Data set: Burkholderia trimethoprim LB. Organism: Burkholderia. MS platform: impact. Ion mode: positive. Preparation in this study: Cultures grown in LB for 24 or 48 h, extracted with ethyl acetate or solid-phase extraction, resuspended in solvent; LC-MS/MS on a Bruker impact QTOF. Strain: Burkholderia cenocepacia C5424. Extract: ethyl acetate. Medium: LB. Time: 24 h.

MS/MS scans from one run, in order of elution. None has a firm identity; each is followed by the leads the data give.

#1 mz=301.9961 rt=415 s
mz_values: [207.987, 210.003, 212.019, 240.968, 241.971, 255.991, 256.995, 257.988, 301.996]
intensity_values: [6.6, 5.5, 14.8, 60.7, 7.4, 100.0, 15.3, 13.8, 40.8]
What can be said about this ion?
Reads as metal adduct ion.

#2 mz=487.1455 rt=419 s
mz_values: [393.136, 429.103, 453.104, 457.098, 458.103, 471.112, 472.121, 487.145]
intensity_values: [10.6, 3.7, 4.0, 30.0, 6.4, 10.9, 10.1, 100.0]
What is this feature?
Tentative formulas, best first: C21H27O13+ (score 0.21, explains 100%).

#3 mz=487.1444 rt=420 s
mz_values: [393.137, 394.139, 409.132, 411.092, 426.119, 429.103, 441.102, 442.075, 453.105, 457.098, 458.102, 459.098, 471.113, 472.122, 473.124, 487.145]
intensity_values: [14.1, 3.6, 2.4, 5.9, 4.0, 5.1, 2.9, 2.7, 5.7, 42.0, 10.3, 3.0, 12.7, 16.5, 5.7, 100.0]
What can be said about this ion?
Tentative formulas, best first: C21H27O13+ (score 0.41, explains 86%).

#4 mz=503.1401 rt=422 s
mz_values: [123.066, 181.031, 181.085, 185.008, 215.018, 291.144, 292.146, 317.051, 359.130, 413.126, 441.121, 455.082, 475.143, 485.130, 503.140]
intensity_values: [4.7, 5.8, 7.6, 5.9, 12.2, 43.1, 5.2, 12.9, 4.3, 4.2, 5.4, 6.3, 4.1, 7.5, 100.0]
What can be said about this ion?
Ion formula probably C23H27N4O5S2+. This scan alone may not settle the call.
Peaks: 181.031 C9H9O2S+ | 181.085 C10H13O3+ | 185.008 C8H9OS2+ | 291.144 C14H19N4O3+ | 455.082 C21H19N4O4S2+ loss of C2H8O | 475.143 C22H27N4O4S2+ loss of CO | 485.130 C23H25N4O4S2+ loss of H2O | 503.140 precursor

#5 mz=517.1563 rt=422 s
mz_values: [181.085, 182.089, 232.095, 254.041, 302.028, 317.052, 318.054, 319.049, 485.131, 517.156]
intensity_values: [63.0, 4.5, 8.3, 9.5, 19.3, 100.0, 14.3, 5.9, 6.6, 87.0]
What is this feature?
C24H29N4O5S2+; most likely C24H28N4O5S2 as [M+H]+. No structure assigned.
Peaks: 181.085 C10H13O3+ | 232.095 C13H14NO3+ | 254.041 C10H12N3OS2+ | 302.028 C15H12NO2S2+ | 485.131 C23H25N4O4S2+ loss of CH4O | 517.156 precursor

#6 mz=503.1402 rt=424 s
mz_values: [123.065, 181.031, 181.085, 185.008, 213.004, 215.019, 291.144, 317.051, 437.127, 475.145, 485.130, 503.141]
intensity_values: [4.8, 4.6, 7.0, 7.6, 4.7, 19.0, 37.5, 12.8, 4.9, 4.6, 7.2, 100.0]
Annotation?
Ion formula probably C23H27N4O5S2+. This scan alone may not settle the call.
Peaks: 181.031 C9H9O2S+ | 181.085 C10H13O3+ | 185.008 C8H9OS2+ | 213.004 C9H9O2S2+ | 291.144 C14H19N4O3+ | 475.145 C22H27N4O4S2+ loss of CO | 485.130 C23H25N4O4S2+ loss of H2O | 503.141 precursor

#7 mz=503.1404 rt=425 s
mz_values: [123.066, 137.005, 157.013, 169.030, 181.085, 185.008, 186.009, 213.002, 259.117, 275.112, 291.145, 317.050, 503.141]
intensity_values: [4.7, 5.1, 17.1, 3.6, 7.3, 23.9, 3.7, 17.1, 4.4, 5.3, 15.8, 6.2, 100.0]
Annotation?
Ion formula probably C23H27N4O5S2+. This scan alone may not settle the call.
Peaks: 137.005 C7H5OS+ | 169.030 C8H9O2S+ | 181.085 C10H13O3+ | 185.008 C8H9OS2+ | 213.002 C9H9O2S2+ | 291.145 C14H19N4O3+ | 503.141 precursor

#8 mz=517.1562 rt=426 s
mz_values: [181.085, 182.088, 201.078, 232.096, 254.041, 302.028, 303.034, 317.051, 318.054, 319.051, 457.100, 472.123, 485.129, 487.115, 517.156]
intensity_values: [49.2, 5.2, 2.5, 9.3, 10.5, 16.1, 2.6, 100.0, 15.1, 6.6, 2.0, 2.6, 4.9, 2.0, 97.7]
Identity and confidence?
C24H29N4O5S2+; most likely C24H28N4O5S2 as [M+H]+. No structure assigned.
Peaks: 181.085 C10H13O3+ | 232.096 C13H14NO3+ | 254.041 C10H12N3OS2+ | 302.028 C15H12NO2S2+ | 485.129 C23H25N4O4S2+ loss of CH4O | 517.156 precursor
